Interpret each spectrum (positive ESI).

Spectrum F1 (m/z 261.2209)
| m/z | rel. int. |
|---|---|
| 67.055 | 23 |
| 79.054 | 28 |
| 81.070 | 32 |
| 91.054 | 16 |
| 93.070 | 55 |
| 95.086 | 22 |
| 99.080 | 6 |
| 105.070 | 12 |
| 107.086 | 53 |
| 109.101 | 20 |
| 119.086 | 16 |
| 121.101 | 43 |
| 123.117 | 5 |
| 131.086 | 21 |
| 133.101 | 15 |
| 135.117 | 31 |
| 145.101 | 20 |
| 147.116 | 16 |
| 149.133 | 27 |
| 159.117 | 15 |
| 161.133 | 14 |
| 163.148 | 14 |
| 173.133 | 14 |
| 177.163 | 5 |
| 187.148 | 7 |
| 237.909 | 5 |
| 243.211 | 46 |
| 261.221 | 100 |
Tentatively the lipid FA 18:3 (C18H30O2, [M+H-H2O]+). Observed at 350 s.
Fragment ions: 67.055: C5H7+ | 79.054: C6H7+ | 81.070: C6H9+ | 91.054: C7H7+ | 93.070: C7H9+ | 95.086: C7H11+ | 99.080: C6H11O+ | 105.070: C8H9+ | 107.086: C8H11+ | 109.101: C8H13+ | 119.086: C9H11+ | 121.101: C9H13+ | 123.117: C9H15+ | 131.086: C10H11+ | 133.101: C10H13+ | 135.117: C10H15+ | 145.101: C11H13+ | 147.116: C11H15+ | 149.133: C11H17+ | 159.117: C12H15+ | 161.133: C12H17+ | 163.148: C12H19+ | 173.133: C13H17+ | 177.163: C13H21+ | 187.148: C14H19+ | 243.211: C18H27+ | 261.221: precursor

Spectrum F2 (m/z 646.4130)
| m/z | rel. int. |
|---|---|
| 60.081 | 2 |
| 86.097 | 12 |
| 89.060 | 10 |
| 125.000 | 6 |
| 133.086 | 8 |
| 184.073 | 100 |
By mass alone: 133.086 C6H13O3+, 89.060 C4H9O2+, 86.097 C5H12N+. Formula candidates: C31H61NNaO11+ (score 0.46, explains 95%). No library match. Observed at 416 s.

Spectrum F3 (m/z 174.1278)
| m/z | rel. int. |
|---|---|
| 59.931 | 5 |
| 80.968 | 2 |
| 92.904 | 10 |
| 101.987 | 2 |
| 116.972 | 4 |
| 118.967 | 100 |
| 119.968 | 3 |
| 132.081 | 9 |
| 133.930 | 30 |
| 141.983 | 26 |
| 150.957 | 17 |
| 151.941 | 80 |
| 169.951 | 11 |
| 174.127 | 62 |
Tentative composition C12H16N+. The call may need more than this one scan. Some main peaks are unassigned, so the spectrum may be mixed. Observed at 485 s.

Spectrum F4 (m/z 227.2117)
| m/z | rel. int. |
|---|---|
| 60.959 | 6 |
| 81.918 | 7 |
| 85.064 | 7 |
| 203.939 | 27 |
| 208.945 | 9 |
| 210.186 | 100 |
Ion C13H27N2O+, likely [M+H]+ of C13H26N2O; structure open. Observed at 221 s.
Fragment ions: 210.186: C13H24NO+
Chance of each structure for C13H26N2O [M+H]+: CC1(C)CC2(CCCN(CCN)C2)CCO1 (12%) | none of these (88%)

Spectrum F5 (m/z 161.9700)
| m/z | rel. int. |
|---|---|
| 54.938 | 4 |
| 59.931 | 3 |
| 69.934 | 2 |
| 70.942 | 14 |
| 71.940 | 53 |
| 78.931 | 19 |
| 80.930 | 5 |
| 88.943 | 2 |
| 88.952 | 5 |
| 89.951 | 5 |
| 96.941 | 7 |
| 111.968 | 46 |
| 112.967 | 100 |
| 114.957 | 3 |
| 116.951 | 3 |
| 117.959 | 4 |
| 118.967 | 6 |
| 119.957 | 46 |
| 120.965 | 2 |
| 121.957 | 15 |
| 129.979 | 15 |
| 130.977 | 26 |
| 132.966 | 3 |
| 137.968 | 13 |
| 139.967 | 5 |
Reads as inorganic or metal-containing ion. Observed at 711 s.

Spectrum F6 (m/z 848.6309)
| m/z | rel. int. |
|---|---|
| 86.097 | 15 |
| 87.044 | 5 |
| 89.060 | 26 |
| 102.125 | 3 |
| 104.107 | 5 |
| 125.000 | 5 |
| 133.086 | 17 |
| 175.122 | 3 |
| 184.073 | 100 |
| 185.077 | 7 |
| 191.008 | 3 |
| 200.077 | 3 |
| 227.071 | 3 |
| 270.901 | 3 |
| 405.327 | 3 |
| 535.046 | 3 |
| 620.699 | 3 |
By mass alone: 133.086 C6H13O3+, 89.060 C4H9O2+, 87.044 C4H7O2+, 86.097 C5H12N+. Often a marker: 133.086 (polyethylene glycol unit), 89.060 (polyethylene glycol unit); isomers are possible. No confident formula. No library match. Observed at 455 s.

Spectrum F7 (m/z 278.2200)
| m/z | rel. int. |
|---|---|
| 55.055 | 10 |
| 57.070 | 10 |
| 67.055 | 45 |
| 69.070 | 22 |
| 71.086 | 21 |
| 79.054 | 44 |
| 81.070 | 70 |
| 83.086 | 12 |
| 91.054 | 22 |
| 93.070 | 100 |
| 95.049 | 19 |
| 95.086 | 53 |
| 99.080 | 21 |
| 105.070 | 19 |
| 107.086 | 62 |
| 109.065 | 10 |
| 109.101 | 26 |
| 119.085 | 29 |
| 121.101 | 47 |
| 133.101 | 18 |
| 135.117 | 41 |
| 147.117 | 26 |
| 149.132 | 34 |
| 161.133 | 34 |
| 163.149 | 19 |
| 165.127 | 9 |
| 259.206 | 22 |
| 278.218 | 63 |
By mass alone: 109.101 C8H13+, 99.080 C6H11O+, 95.086 C7H11+, 83.086 C6H11+, 81.070 C6H9+, 71.086 C5H11+, 69.070 C5H9+, 67.055 C5H7+, 57.070 C4H9+, 55.055 C4H7+. No confident formula. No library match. Observed at 444 s.

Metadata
Sample origin: Mus musculus
MS platform: Q Exactive
Material: ovary
Extract: methanol-water (1:1)
Method: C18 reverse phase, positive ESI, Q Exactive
Sex: female
Study: ABX 3D Mouse Plates 17-21
Keywords: Antibiotics, mouse models
